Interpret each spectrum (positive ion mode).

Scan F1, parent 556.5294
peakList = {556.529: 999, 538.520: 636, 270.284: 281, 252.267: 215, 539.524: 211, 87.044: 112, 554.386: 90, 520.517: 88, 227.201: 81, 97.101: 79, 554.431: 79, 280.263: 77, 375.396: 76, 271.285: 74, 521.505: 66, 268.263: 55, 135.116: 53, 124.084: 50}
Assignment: Main product ions: 538.520 C34H68NO3+, 252.267 C17H34N+. C34H70NO4+; most likely C34H69NO4 as [M+H]+. No structure assigned. Class: Sphingolipids. RT = 556 s

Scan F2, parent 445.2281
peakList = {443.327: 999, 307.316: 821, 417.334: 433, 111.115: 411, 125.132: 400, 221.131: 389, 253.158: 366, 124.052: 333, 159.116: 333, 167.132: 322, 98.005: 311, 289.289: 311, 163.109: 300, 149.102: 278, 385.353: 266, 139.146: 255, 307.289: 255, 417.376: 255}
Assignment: Fragments with one fitting formula: 159.116 C12H15+, 125.132 C9H17+. RT = 558 s

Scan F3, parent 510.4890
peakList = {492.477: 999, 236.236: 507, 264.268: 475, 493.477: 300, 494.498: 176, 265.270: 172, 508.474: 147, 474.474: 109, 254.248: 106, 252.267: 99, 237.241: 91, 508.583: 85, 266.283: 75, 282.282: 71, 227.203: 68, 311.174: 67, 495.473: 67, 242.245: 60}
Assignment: Precursor loses H2O to 492.477. C32H64NO3+; most likely C32H63NO3 as [M+H]+. No structure assigned. A better scan would help confirm this. RT = 558 s

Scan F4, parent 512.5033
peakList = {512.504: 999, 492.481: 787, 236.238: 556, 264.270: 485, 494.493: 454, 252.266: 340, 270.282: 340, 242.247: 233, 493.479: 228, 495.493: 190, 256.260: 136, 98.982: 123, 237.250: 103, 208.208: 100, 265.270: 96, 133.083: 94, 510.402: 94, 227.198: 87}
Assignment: Precursor loses H2O to 494.493. Ion formula C32H66NO3+; adduct and structure open. A better scan would help confirm this. RT = 559 s

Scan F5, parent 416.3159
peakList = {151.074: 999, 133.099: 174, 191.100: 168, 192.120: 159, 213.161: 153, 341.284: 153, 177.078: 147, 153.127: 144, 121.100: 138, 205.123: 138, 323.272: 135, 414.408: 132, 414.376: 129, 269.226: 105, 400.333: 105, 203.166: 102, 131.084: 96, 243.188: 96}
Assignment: Precursor loses C2H5NO2 to 341.284. Assigned ions: 341.284 C24H37O+, 153.127 C10H17O+, 151.074 C9H11O2+, 121.100 C9H13+. Tentative composition C26H42NO3+. RT = 562 s

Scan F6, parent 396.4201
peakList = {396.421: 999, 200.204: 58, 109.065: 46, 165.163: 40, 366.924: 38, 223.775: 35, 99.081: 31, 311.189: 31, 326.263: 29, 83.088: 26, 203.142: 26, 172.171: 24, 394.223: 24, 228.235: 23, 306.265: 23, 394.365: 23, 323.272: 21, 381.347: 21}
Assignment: Tentative composition C26H54NO+. A better scan would help confirm this. RT = 562 s

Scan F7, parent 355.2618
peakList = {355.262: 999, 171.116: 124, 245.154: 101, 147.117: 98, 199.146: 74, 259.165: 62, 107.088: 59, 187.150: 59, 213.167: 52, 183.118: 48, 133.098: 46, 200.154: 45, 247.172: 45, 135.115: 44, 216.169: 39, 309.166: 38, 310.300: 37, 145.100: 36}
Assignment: Fragments: 245.154 C16H21O2+, 199.146 C15H19+, 171.116 C13H15+, 147.117 C11H15+. Tentative composition C24H35O2+. RT = 564 s

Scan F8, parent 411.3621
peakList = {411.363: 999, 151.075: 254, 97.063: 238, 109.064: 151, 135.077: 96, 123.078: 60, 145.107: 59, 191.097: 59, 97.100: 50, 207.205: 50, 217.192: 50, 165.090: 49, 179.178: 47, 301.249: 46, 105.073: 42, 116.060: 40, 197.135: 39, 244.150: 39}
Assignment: Main product ions: 179.178 C13H23+, 109.064 C7H9O+, 97.100 C7H13+. Tentative composition C29H47O+. RT = 565 s

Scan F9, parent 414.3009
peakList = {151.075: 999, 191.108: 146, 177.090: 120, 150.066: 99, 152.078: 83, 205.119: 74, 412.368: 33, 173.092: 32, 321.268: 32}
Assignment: Ion formula C26H40NO3+; adduct and structure open. A better scan would help confirm this. RT = 567 s

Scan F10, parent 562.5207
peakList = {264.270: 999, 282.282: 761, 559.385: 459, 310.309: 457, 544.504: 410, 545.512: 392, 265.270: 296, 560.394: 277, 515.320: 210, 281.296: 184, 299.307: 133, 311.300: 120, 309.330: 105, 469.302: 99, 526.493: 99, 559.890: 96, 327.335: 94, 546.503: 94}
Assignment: Ion formula C36H68NO3+; adduct and structure open. A better scan would help confirm this. RT = 568 s

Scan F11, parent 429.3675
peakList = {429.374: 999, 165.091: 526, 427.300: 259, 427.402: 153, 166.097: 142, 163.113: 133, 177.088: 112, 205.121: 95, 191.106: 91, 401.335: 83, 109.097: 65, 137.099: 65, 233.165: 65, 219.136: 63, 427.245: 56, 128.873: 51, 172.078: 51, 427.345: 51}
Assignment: Precursor loses C2H4 to 401.335. Fragments with one fitting formula: 165.091 C10H13O2+. RT = 569 s

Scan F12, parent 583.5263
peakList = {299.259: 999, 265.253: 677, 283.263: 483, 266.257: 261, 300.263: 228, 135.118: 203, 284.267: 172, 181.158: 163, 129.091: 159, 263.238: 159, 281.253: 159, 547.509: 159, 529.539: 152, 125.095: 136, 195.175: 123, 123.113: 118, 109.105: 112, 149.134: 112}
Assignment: Ion formula C36H71O5+; adduct and structure open. A better scan would help confirm this. RT = 570 s

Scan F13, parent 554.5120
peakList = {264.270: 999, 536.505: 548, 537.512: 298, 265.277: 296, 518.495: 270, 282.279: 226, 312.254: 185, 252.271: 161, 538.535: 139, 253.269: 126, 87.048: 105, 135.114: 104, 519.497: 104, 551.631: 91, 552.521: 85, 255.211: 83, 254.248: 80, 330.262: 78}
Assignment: Ion formula C34H68NO4+; adduct and structure open. A better scan would help confirm this. RT = 571 s

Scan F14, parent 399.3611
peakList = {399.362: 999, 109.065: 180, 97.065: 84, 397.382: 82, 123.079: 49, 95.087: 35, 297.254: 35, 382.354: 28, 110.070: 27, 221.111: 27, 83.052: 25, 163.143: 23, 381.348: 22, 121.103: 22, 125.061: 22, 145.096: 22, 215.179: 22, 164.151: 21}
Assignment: Precursor loses H2O to 381.348. Assigned ions: 109.065 C7H9O+, 97.065 C6H9O+. C28H47O+; most likely C28H46O as [M+H]+. No structure assigned. RT = 576 s

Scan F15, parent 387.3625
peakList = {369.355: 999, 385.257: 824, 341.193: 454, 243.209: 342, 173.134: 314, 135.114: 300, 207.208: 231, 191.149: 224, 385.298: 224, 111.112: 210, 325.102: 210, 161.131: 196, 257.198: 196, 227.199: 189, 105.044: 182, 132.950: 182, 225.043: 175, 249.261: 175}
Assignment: Fragments: 243.209 C18H27+, 161.131 C12H17+. Tentative composition C27H47O+. RT = 576 s

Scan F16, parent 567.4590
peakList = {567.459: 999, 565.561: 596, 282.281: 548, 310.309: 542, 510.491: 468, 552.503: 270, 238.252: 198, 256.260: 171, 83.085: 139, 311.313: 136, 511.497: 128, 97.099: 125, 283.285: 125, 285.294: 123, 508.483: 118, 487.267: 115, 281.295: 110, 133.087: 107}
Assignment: Fragments with one fitting formula: 83.085 C6H11+. RT = 576 s

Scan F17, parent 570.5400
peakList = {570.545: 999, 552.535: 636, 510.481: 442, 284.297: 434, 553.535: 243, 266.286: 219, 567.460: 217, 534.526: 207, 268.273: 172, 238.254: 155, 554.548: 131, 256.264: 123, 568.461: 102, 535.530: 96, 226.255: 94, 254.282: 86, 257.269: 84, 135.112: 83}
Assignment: Fragments with one fitting formula: 135.112 C5H15N2O2+. RT = 577 s

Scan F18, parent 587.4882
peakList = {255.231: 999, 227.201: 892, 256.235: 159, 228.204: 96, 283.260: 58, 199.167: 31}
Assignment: Tentative composition C34H67O7+. A better scan would help confirm this. RT = 578 s

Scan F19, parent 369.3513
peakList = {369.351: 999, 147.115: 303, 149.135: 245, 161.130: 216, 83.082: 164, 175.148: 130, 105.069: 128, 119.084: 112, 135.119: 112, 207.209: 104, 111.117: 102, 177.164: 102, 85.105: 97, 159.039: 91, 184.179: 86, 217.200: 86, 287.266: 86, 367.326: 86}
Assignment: Fragments: 175.148 C13H19+, 147.115 C11H15+. Tentative composition C27H45+. RT = 578 s

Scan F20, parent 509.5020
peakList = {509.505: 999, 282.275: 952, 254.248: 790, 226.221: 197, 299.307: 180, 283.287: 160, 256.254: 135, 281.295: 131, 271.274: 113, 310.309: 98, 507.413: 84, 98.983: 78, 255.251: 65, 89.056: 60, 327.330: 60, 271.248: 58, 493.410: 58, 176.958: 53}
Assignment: Tentative composition C32H65N2O2+. A better scan would help confirm this. RT = 580 s

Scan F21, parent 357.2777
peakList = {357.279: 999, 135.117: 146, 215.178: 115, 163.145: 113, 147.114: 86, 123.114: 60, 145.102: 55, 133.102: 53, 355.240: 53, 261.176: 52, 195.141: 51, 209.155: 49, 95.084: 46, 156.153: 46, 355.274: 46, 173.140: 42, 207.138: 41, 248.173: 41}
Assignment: Fragment formulas: 215.178 C16H23+, 207.138 C13H19O2+, 135.117 C10H15+. Tentatively the lipid FA 24:6 (C24H36O2, [M+H]+). RT = 582 s

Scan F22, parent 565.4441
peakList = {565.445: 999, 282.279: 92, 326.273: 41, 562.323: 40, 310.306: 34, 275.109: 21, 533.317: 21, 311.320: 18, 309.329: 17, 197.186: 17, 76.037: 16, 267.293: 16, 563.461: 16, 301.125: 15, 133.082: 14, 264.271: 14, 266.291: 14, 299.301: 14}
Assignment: Tentative composition C32H62NaO6+. This ion alone may not settle the call. RT = 582 s

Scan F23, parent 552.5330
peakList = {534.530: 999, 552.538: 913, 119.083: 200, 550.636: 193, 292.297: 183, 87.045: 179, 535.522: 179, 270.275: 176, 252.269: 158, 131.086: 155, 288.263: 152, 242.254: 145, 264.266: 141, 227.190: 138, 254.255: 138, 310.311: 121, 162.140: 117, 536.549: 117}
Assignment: Fragments with one fitting formula: 131.086 C10H11+. RT = 586 s

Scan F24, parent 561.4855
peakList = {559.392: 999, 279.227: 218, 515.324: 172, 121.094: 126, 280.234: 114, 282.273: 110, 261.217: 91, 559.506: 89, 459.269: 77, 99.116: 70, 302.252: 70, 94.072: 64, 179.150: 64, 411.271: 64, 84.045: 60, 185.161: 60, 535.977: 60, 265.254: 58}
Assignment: Tentative composition C36H65O4+. A better scan would help confirm this. Much of the strong signal is not assigned to this ion. RT = 591 s

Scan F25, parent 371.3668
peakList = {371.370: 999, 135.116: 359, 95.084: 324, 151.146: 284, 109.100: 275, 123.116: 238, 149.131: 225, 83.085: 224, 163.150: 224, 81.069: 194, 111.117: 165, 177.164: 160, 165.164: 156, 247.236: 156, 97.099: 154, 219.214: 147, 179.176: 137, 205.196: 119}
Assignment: Fragments with one fitting formula: 135.116 C10H15+, 123.116 C9H15+, 109.100 C8H13+. RT = 592 s

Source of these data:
Organism or sample type: Homo sapiens
Mass spectrometer: maXis
Study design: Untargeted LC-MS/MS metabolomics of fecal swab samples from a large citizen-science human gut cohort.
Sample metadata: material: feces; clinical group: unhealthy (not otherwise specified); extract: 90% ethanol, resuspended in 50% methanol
Study: AmericanGut3K dataset
